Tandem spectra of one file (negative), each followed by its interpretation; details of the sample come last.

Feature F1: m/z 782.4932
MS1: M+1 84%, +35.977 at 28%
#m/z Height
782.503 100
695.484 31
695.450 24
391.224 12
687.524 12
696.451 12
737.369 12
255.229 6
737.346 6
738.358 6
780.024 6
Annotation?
Ion formula C42H73NO10P-; adduct and structure open. This scan alone may not settle the call. RT = 3.2 min

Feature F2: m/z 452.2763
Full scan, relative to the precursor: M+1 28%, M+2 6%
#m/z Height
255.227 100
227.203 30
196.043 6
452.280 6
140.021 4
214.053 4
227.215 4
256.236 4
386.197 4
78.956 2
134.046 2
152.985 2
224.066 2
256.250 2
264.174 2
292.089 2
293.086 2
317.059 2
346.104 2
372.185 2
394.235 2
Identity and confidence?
Probably LPE 16:0, C21H44NO7P, as [M-H]-. RT = 3.1 min.
Fragment ions: 452.280 C21H43NO7P- precursor; 227.203 C14H27O2-

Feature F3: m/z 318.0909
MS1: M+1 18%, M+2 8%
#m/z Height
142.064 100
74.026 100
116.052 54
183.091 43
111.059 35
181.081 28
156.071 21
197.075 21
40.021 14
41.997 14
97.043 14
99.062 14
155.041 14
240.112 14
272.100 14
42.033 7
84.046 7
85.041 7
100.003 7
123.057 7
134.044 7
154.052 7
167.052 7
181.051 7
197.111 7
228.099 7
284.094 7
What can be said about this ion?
By mass alone: 100.003 C3H2NO3-, 85.041 C3H5N2O-, 84.046 C4H6NO-, 74.026 C2H4NO2-, 40.021 C2H2N-. Commonly read as 74.026 (glycinate), though other structures fit. RT = 3.1 min

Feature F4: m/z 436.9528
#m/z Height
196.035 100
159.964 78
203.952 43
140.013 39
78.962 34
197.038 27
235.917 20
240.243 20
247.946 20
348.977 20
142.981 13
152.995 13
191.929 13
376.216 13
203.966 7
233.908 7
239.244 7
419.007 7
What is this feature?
Reads as inorganic or metal-containing ion. This scan alone may not settle the call. The spectrum may be mixed. RT = 3.1 min

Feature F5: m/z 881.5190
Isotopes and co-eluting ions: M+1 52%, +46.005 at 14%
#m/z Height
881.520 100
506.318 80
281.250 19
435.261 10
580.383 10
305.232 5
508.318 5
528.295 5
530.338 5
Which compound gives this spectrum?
C47H78O13P-; most likely C47H79O13P as [M-H]-. No structure assigned. This scan alone may not settle the call. RT = 3.1 min.
Fragment ions: 881.520 C47H78O13P- precursor; 435.261 C21H39O9-; 305.232 C16H33O5-; 281.250 C18H33O2-

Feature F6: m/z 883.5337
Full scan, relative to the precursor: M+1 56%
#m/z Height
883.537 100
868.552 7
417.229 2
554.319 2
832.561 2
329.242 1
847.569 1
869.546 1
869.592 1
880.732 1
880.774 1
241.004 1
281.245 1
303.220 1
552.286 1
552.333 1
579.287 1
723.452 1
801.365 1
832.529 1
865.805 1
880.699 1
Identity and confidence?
Best ion formula, uncertain: C47H80O13P-. RT = 3.1 min

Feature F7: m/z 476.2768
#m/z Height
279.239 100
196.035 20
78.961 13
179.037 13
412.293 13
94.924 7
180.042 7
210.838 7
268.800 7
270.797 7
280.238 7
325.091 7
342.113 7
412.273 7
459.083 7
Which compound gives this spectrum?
Best ion formula, uncertain: C23H43NO7P-. RT = 3.2 min

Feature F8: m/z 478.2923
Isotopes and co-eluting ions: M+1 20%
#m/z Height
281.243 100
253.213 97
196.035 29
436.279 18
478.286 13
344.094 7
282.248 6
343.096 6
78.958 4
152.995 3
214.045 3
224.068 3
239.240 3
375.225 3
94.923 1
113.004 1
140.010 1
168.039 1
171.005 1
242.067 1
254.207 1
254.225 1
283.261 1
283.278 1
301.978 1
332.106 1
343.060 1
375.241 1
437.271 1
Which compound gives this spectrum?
C23H45NO7P-; most likely C23H46NO7P as [M-H]-. No structure assigned. RT = 3.1 min

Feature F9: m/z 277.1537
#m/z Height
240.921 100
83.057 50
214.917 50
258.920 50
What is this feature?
Ion formula C15H21N2O3-; adduct and structure open. This scan alone may not settle the call. Much of the strong signal is not assigned to this ion. RT = 3.2 min

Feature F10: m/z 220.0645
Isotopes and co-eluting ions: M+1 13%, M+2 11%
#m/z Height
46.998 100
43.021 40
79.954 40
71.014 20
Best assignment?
Ion formula C8H14NO4S-; adduct and structure open. This scan alone may not settle the call. Much of the strong signal is not assigned to this ion. RT = 3.1 min

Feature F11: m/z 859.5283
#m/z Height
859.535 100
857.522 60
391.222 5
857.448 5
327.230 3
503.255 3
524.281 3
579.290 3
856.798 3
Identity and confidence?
Best ion formula, uncertain: C45H80O13P-. This scan alone may not settle the call. RT = 3.1 min

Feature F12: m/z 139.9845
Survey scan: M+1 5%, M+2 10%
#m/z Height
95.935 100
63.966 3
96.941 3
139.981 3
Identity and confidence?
C2H6NO2S2-; most likely C2H7NO2S2 as [M-H]-. No structure assigned. RT = 3.2 min.
Ranked candidates for C2H7NO2S2 [M-H]-: Thiotaurine, NCCS(=O)(O)=S 0.22; [hydroxysulfonothioyl(methyl)amino]methane, CN(C)S(=O)(O)=S 0.06; 1-hydroxysulfonothioylethanamine, CC(N)S(=O)(O)=S 0.03; not listed 0.69

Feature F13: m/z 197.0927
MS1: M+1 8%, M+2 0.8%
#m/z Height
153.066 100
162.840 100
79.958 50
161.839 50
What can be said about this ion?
Best ion formula, uncertain: C9H13N2O3-. Much of the strong signal is not assigned to this ion. RT = 3.2 min

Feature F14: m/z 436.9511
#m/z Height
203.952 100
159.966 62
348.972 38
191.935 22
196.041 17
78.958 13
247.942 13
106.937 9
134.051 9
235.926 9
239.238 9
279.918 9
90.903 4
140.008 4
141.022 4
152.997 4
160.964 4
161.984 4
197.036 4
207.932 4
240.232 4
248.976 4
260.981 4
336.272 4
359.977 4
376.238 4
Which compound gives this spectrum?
Reads as inorganic or metal-containing ion. The spectrum may be mixed. RT = 3.1 min

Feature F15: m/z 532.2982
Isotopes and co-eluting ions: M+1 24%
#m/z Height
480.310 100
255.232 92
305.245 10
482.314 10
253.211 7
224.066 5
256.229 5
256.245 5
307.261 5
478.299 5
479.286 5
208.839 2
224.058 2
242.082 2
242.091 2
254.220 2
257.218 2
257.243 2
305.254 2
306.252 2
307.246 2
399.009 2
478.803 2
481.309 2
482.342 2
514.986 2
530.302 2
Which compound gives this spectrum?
Ion formula C24H50ClNO7P-; adduct and structure open. The selected precursor is its M+2 isotope peak. RT = 3.0 min

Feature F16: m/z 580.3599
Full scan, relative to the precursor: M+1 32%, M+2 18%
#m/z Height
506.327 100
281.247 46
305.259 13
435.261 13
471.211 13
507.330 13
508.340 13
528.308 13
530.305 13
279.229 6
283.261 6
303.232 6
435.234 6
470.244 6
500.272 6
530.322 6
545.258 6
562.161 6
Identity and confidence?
Probably LPC 18:1, C26H52NO7P, as [M+CH3COO]-. This scan alone may not settle the call. RT = 3.1 min.
Fragment ions: 530.322 C27H49NO7P- (CH6O2 lost); 528.308 C27H47NO7P- (CH8O2 lost); 508.340 C25H51NO7P- (C3H4O2 lost); 506.327 C25H49NO7P- (C3H6O2 lost); 303.232 C20H31O2-; 283.261 C18H35O2-; 281.247 C18H33O2-

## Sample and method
Organism: Homo sapiens
Instrument: ABI Sciex 6600 TripleTOF
Study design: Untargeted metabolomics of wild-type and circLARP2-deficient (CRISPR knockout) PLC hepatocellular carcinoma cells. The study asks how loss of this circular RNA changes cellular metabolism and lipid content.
Preparation in this study: Cells washed with PBS, extracted with cold methanol/acetonitrile (1:1), dried, redissolved in acetonitrile/water; HILIC (BEH Amide) with ammonium acetate/hydroxide and acetonitrile gradient; AB Sciex 6600 TripleTOF, positive and negative modes.
Genotype: circLARP2 knockout
Material: Cultured cells
Strain: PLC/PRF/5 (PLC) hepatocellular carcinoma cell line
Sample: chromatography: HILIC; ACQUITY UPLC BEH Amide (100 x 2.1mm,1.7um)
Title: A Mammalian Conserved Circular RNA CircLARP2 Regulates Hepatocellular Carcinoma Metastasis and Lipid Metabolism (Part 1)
